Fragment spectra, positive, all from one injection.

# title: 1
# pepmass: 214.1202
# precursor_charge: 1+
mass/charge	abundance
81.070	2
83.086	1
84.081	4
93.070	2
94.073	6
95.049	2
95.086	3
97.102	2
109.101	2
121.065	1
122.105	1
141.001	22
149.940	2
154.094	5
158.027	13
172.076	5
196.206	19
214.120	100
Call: Ion formula probably C12H17NNaO+. This ion alone may not settle the call. Eluted at 7.8 min.

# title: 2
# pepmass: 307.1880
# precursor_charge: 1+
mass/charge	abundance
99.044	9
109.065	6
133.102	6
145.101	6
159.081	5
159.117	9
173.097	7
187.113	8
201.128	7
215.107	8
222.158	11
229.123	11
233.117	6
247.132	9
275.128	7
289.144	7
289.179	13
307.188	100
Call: Ion formula probably C16H28NaO4+. The call may need more than this one scan. Eluted at 8.0 min.

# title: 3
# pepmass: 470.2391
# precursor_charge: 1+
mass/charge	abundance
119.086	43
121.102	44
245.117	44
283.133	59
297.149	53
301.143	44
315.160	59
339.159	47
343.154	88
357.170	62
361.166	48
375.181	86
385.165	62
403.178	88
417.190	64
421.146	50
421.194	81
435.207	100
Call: Ion C23H36NO9+, likely [M+NH4]+ of C23H32O9; structure open. Eluted at 7.7 min.

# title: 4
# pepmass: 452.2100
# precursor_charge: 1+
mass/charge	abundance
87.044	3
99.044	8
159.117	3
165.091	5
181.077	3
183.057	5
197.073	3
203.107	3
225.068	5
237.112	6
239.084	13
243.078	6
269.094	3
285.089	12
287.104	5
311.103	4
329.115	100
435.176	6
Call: Ion formula probably C24H27FN5O3+. Eluted at 8.3 min.

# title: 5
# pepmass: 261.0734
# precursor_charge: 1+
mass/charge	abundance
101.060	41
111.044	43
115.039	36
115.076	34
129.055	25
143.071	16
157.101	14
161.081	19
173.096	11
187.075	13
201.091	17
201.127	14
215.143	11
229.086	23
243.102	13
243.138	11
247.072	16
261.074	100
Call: Ion formula probably C12H14NaO5+. Eluted at 7.6 min.

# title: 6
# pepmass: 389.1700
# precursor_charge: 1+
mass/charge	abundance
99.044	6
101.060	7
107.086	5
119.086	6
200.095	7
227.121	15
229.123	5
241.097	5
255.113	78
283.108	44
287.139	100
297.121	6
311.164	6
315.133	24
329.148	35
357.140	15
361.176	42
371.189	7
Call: Neutral losses: CO to 361.176, C2H4O2 to 329.148. Ion C20H25N2O6+, likely [M+H]+ of C20H24N2O6; structure open. Eluted at 7.7 min.

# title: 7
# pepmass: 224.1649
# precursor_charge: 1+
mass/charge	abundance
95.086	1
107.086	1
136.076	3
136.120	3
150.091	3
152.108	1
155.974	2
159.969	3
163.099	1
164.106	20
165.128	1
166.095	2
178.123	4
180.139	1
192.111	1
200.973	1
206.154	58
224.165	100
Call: Neutral losses: H2O to 206.154. Ion C13H22NO2+, likely [M+H]+ of C13H21NO2; structure open. Eluted at 8.0 min.

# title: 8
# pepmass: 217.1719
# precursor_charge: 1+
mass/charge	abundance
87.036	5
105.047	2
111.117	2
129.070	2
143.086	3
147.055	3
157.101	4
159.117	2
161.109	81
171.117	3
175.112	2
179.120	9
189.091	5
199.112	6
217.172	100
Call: Neutral losses: C4H8 to 161.109. Eluted at 8.1 min.

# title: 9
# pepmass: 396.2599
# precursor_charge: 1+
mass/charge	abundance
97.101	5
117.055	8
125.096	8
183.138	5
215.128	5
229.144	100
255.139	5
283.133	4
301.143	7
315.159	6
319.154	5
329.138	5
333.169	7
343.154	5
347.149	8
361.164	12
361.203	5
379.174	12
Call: Ion formula C18H38NO8+; adduct and structure open. Some main peaks are unassigned, so the spectrum may be mixed. Eluted at 7.7 min.

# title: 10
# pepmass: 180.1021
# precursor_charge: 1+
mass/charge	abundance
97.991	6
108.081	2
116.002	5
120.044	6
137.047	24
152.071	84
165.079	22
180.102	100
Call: Neutral losses: C2H4 to 152.071. [M+H]+ of C10H13NO2; best candidate, uncertain: ethyl 4-(methylamino)benzoate, CCOC(=O)c1ccc(NC)cc1. Eluted at 8.1 min.
Structure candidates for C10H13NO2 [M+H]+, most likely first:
  ethyl 4-(methylamino)benzoate, CCOC(=O)c1ccc(NC)cc1 0.54
  not listed 0.46

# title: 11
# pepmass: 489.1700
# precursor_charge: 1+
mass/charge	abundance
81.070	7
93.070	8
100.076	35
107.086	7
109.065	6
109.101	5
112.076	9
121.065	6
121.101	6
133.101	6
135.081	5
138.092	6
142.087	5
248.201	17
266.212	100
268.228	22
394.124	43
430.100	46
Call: Fragments with one fitting formula: 112.076 C6H10NO+, 100.076 C5H10NO+, 93.070 C7H9+. Eluted at 8.2 min.

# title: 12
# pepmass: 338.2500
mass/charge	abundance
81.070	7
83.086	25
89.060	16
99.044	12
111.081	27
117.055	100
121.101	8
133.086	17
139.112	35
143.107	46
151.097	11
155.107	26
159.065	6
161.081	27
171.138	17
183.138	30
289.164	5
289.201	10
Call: Fragments with one fitting formula: 139.112 C9H15O+, 117.055 C5H9O3+, 111.081 C7H11O+. Eluted at 8.2 min.

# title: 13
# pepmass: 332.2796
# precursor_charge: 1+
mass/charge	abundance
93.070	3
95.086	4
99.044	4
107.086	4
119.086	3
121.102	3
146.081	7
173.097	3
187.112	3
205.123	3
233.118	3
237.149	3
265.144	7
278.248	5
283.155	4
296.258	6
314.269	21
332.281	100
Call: Neutral losses: H2O to 314.269, 2 H2O to 296.258, 3 H2O to 278.248. Ion formula probably C18H38NO4+. Eluted at 8.1 min.

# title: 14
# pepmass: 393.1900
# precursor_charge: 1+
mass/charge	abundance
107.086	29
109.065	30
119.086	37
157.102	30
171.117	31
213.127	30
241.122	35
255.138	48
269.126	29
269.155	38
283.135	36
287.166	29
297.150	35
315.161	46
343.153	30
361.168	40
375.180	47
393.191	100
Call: Neutral losses: H2O to 375.180, C6H12O6 to 213.127. Ion C21H29O7+, likely [M+H]+ of C21H28O7; structure open. Eluted at 7.9 min.

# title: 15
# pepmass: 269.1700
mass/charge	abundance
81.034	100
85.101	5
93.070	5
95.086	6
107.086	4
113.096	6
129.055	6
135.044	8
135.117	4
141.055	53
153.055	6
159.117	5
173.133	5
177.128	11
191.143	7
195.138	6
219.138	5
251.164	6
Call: Fragments with one fitting formula: 113.096 C7H13O+, 95.086 C7H11+, 81.034 C5H5O+. Eluted at 7.8 min.

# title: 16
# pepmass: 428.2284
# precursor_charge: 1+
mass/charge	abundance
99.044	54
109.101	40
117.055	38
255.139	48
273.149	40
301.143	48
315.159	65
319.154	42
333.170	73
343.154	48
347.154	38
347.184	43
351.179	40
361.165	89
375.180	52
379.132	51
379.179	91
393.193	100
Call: Ion C21H34NO8+, likely [M+NH4]+ of C21H30O8; structure open. Eluted at 7.6 min.

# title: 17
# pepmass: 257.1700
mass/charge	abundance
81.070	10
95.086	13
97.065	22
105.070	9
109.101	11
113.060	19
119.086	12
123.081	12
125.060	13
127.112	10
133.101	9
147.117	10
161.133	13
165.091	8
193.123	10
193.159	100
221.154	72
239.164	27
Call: Fragments with one fitting formula: 123.081 C8H11O+, 97.065 C6H9O+, 95.086 C7H11+. Eluted at 8.0 min.

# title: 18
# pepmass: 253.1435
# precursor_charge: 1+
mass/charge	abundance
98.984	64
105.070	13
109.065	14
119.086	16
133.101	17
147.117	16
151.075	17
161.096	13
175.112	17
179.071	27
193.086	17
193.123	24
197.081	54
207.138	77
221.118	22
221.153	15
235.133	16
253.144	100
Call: Neutral losses: CH4O to 221.118, CH2O2 to 207.138, C4H8 to 197.081, C2H4O2 to 193.123. Ion C14H21O4+, likely [M+H]+ of C14H20O4; structure open. Eluted at 8.2 min.

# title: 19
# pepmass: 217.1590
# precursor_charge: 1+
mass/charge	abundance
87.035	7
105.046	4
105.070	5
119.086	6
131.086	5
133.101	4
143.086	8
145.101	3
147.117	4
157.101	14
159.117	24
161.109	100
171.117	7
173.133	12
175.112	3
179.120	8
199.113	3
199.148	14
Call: Neutral losses: H2O to 199.148. Ion formula C15H21O+; adduct and structure open. Eluted at 8.0 min.

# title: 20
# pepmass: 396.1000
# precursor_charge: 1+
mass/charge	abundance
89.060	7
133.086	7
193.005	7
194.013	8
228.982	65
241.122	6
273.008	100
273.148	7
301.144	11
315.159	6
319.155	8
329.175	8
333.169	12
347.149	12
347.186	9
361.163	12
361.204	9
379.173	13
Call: Fragments with one fitting formula: 133.086 C6H13O3+, 89.060 C4H9O2+. Eluted at 8.2 min.

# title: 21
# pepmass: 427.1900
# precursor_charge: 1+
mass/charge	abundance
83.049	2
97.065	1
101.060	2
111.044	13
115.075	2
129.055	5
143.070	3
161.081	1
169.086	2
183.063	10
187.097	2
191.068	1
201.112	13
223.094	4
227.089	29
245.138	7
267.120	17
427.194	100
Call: Fragments with one fitting formula: 143.070 C7H11O3+, 129.055 C6H9O3+, 111.044 C6H7O2+. Eluted at 8.1 min.

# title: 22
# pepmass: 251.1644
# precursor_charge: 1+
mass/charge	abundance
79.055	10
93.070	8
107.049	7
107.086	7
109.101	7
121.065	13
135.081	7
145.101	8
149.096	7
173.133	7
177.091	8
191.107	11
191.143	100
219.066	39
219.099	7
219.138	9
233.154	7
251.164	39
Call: Neutral losses: C2H4O2 to 191.143. Ion C15H23O3+, likely [M+H]+ of C15H22O3; structure open. Eluted at 7.7 min.

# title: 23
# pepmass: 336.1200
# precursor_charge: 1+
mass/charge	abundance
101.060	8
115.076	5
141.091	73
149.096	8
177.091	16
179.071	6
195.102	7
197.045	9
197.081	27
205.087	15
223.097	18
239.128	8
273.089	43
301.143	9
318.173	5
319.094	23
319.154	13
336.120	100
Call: Reads as calcium adduct ion (CaC11H24N2O7+). Eluted at 7.7 min.

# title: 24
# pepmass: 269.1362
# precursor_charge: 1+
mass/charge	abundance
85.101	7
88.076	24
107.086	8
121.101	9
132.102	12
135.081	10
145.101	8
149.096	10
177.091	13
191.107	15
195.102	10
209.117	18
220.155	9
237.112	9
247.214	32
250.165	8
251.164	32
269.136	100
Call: Ion formula probably C12H22NaO5+. This ion alone may not settle the call. Eluted at 7.7 min.

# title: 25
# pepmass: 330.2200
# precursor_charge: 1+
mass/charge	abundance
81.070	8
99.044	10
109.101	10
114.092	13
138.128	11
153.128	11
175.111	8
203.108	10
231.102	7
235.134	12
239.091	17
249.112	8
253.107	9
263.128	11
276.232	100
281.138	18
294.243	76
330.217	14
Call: Neutral losses: HCl to 294.243. Fragments with one fitting formula: 153.128 C10H17O+, 138.128 C9H16N+, 114.092 C6H12NO+. Eluted at 8.2 min.

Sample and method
Source given for the study: environmental samples
Mass spectrometer: Q Exactive
Setting: coral reef, Moorea
Material: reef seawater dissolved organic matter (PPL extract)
Extract: solid-phase extraction (PPL)
Title: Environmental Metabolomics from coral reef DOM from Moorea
